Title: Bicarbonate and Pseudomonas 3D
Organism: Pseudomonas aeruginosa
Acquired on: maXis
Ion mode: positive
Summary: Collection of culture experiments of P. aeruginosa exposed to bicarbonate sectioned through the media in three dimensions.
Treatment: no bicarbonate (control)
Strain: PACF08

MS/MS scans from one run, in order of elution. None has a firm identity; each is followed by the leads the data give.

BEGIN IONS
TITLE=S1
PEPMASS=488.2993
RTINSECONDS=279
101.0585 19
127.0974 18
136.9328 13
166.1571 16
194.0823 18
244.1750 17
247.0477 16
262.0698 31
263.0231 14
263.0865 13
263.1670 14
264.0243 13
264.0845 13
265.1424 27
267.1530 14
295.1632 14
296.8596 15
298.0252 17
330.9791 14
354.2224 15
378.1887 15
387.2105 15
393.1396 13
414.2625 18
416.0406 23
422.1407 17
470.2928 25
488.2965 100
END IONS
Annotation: Ion formula probably C26H43NNaO6+. This scan alone may not settle the call.

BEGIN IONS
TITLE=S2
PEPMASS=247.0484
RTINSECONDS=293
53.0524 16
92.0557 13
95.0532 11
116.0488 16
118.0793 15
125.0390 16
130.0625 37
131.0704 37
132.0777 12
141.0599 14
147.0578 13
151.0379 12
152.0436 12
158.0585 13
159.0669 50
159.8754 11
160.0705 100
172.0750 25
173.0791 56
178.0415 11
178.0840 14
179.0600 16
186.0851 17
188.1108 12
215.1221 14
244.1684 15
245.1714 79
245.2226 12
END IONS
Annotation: Ion formula probably C13H8N2NaO2+. Another ion of the same compound would help confirm this. Much of the strong signal is not assigned to this ion.

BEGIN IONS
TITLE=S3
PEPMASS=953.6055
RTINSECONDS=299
93.0676 7
225.0663 8
321.1655 8
405.1770 9
409.2687 9
412.2840 18
430.2950 12
433.3271 7
448.2995 8
466.3212 22
467.3204 7
468.3335 7 C26H46NO6+
485.3472 13
488.2976 100
489.3042 16
489.7497 7
504.2630 7
614.2113 9
624.2728 8 C32H43NNaO10+
652.2137 7
659.2485 9
671.0760 9
684.2426 7
713.2234 9
752.7225 9
764.3016 10
819.3922 13
858.2923 7
END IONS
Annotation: Ion formula probably C52H86N2NaO12+.

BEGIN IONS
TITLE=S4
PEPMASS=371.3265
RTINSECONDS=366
97.0777 9
104.9114 7
107.0849 7 C8H11+
108.0911 8
109.0976 7
124.0876 8
137.0563 7
147.1206 7
175.0360 8
189.1566 7
193.1949 9 C14H25+
197.1460 7
198.0822 8
201.1914 9
203.0935 7
209.1121 7
211.2054 12 C14H27O+
220.0897 7
233.2236 10 C12H29N2O2+
268.2624 100 C17H34NO+
268.7537 11
269.2678 31
270.2647 8
272.2068 7
295.0742 7
324.1148 7
331.2248 8
350.8444 8
END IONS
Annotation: Composition C21H43N2O3+; not identified further. This scan alone may not settle the call.

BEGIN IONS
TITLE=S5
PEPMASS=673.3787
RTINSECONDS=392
127.0371 16 C4H8NaO3+
153.1297 19
195.1003 14
216.1415 14
239.0708 16 C15H11O3+
255.2032 15
282.2771 22
315.1112 15
320.2635 17
333.2075 16 C20H29O4+
337.1927 19
339.2900 22 C21H39O3+
380.2176 15
393.2584 17 C21H38NaO5+
393.8145 16
401.0905 18
437.1991 16
447.2926 18
465.1673 15
498.2509 14
503.2447 36
504.2552 15
527.3198 33
529.3152 16
534.2798 15
570.3312 14
671.3757 16
673.3788 100
END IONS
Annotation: Ion formula probably C32H58NaO13+.

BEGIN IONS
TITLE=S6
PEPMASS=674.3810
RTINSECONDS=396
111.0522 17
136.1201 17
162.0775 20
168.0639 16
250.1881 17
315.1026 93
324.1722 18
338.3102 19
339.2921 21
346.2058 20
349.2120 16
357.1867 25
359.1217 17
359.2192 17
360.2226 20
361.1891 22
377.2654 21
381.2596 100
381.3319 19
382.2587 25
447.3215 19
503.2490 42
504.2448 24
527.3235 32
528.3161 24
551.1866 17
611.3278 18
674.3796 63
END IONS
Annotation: Ion formula probably C32H58NaO13+. The selected precursor is its M+1 isotope peak.

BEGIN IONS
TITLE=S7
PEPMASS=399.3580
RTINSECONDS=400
93.0638 8
95.0868 8
109.1063 7
115.0852 7 C5H11N2O+
140.0797 8
153.0650 8
159.0774 8 C6H11N2O3+
164.9295 6
172.1359 7
184.0734 7
187.1499 8
212.1473 8
223.1290 6
227.0718 7
240.1814 6
255.1331 7
255.1743 6
261.2209 7
276.1859 8
282.2818 7
296.2950 100 C19H38NO+
297.2973 24
307.2375 8
309.1219 7
310.1888 8
319.2021 8
379.3102 11
386.1864 6
END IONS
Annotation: Ion C23H47N2O3+, likely [M+H]+ of C23H46N2O3; structure open. Likely class: Carboxylic acids and derivatives.
Structure candidates for C23H46N2O3 [M+H]+, most likely first: pendecamaine, CCCCCCCCCCCCCCCC(=O)NCCC[N+](C)(C)CC(=O)[O-]: 50%; none of these: 50%

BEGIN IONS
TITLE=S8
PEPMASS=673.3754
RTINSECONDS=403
84.9817 8
118.9035 8
121.0307 8
131.0630 7
142.9469 7
153.1264 21 C10H17O+
159.0662 8
164.9342 7
169.0546 9
184.0793 8
184.1080 9
227.1972 7
282.1605 7
304.9623 7
315.1076 30 C14H19O8+
316.1165 15 C14H20O8+•
318.1510 8
337.1915 7
352.2155 7
357.1929 7 C18H29O7+
374.3550 7 C26H46O+•
379.2479 8
381.2590 31 C20H38NaO5+
382.2714 21
503.2424 16 C22H40NaO11+
527.3226 24 C28H47O9+
528.3246 8
673.3754 100 C32H58NaO13+ precursor
END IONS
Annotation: Ion formula probably C32H58NaO13+. This scan alone may not settle the call.
Structure candidates for C32H58O13 [M+Na]+, most likely first: Rha-Rha-C10-C10, CCCCCCCC(CC(=O)O)OC(=O)CC(CCCCCCC)OC1OC(C)C(O)C(O)C1OC1OC(C)C(O)C(O)C1O: 28%; CCCCCCCC(CC(=O)O)OC(=O)CC(CCCCCCC)OC1OC(C)C(O)C(OC2OC(C)C(O)C(O)C2O)C1O: 10%; CCCCCC(C)C(CC(=O)O)OC(=O)CC(OC1OC(C)C(O)C(O)C1OC1OC(C)C(O)C(O)C1O)C(C)CCCCC: 7%; none of these: 55%

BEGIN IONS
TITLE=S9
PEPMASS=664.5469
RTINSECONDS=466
102.0662 8
169.0782 8
241.0848 8 C15H13O3+
252.2612 12
264.2727 17
274.1875 8
282.2746 16
296.8219 8
304.0298 8
319.2199 13
321.2397 77 C20H33O3+
322.2402 15
324.2186 7 C18H30NO4+
335.2057 9
349.2231 8
349.7433 8
350.2566 8
365.2399 11
366.2570 9
366.2971 100 C22H40NO3+
366.8629 8
366.9314 9
367.2994 39
369.2100 8
377.2807 8
377.9529 8
388.2439 8
471.0977 8
END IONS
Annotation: Ion formula probably C40H74NO6+. This scan alone may not settle the call.

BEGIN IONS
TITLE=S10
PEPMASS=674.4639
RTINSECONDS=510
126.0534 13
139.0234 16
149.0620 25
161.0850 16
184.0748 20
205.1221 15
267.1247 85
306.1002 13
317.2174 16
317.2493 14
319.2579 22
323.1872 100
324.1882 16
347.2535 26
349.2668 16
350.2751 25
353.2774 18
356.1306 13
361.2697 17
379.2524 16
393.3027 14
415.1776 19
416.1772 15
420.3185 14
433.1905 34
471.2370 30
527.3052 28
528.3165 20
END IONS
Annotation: Ion formula probably C39H64NO8+. This scan alone may not settle the call.

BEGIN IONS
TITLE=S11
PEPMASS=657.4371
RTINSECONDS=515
83.0507 10
163.1145 15
205.1270 9
219.1739 11 C15H23O+
220.2320 5
225.0460 5
267.1240 82 C14H19O5+
268.1288 15
301.1427 13 C18H21O4+
323.1855 100 C18H27O5+
324.1884 26
331.2250 5 C21H31O3+
375.3728 5
379.2454 22 C22H35O5+
415.1750 30 C23H27O7+
416.1798 12
416.2444 7
433.1852 32 C23H29O8+
434.1899 11
452.1875 5
471.2393 25 C27H35O7+
472.2383 14
489.2474 12 C27H37O8+
490.2441 5
527.3010 26 C31H43O7+
528.1228 5
528.3059 5
529.3143 8 C31H45O7+
END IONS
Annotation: Tentatively CC(C)(C)c1cc(CCC(=O)OCC(CO)(CO)COC(=O)CCc2cc(C(C)(C)C)c(O)c(C(C)(C)C)c2)cc(C(C)(C)C)c1O (C39H60O8, [M+H]+).
Structure candidates for C39H60O8 [M+H]+, most likely first: CC(C)(C)c1cc(CCC(=O)OCC(CO)(CO)COC(=O)CCc2cc(C(C)(C)C)c(O)c(C(C)(C)C)c2)cc(C(C)(C)C)c1O: 61%; CC(C)(C)c1cc(CCC(=O)OCC(C)(COC(=O)CCc2cc(C(C)(C)C)c(O)c(C(C)(C)C)c2)C(O)O)cc(C(C)(C)C)c1O: 7%; none of these: 32%

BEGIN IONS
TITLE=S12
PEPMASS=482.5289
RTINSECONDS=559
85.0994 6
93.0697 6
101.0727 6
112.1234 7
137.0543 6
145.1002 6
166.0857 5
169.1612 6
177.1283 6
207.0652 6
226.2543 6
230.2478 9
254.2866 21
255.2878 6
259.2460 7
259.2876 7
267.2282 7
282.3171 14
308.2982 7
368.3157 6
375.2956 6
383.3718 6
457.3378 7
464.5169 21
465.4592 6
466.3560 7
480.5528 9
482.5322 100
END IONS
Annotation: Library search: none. Formula: undetermined. Neutral losses: H2O to 464.5169. Low-mass fragments fit 93.0697 C7H9+.

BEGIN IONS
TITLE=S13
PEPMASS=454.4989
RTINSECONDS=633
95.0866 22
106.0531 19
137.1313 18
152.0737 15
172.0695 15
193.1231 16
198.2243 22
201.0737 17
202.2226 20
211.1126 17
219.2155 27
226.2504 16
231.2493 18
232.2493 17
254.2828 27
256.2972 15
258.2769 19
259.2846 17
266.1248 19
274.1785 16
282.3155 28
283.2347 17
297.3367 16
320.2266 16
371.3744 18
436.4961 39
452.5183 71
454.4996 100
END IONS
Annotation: Ion formula probably C30H64NO+. This scan alone may not settle the call. Much of the strong signal is not assigned to this ion.

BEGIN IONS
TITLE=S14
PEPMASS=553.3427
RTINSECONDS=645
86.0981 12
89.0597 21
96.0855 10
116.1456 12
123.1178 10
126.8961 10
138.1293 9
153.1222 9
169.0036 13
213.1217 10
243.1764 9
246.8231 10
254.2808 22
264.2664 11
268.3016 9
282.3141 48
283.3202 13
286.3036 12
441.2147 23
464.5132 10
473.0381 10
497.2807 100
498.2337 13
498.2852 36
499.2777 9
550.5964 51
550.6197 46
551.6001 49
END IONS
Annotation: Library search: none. Formula: undetermined. Neutral losses: C4H8 to 497.2807. Low-mass fragments fit 123.1178 C9H15+, 89.0597 C4H9O2+. Often a marker: 89.0597 (polyethylene glycol unit); isomers are possible.

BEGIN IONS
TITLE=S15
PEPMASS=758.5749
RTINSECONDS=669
86.0982 13
123.1114 8
124.9992 12 C2H6O4P+
175.0999 12 C11H13NO+•
184.0731 100 C5H15NO4P+
185.0733 11
189.0892 10
191.1449 10
211.0896 8
266.0990 7
267.0890 9
274.1885 7
277.0995 8
279.0884 12
297.0998 8
298.1087 9
353.1551 8
368.2286 7
426.2774 8 C23H41NO4P+
466.3138 7
589.4704 7
615.2387 7
617.5164 23 C39H69O5+
618.5181 17 C35H73NO5P+
696.4675 7
754.5480 7
755.5366 9
758.5661 19 C42H81NO8P+ precursor
END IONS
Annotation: Probably PC 34:2, C42H80NO8P, as [M+H]+. This scan alone may not settle the call.
